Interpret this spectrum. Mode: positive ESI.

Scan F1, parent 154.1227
154.1226 616 C9H16NO+ (precursor)
149.9615 92
137.0961 402 C9H13O+ (NH3 lost)
132.9584 75
131.9744 258
131.9510 65
119.0857 118 C9H11+ (H2O + NH3 lost)
113.9640 999
112.0760 692 C6H10NO+ (C3H6 lost)
109.1014 105 C8H13+ (CH3NO lost)
95.0859 121 C7H11+ (C2H5NO lost)
94.0656 473 C6H8N+ (C3H8O lost)
93.0704 59 C7H9+ (C2H7NO lost)
90.9483 133
87.0446 163
72.9378 359
67.0549 91 C5H7+ (C4H9NO lost)
55.0186 141 C3H3O+ (C6H13N lost)
Result: The ion is C9H16NO+. (p = 0.98). Elutes at 66 s.
Structure candidates, most likely first: 0.07 gabapentin, NCC1(CC(=O)O)CCCCC1 as [M+H-H2O]+; 0.03 6-methyl-6-propyl-1,3-dihydropyridin-2-one, CCCC1(C)C=CCC(=O)N1 as [M+H]+; 0.03 Gabapentin-lactam, O=C1CC2(CCCCC2)CN1 as [M+H]+; 0.87 something else

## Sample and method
Study organism: Homo sapiens
Acquired on: Q Exactive
Study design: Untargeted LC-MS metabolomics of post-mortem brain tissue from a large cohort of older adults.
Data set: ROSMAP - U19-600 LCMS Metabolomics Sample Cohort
Keywords: brain
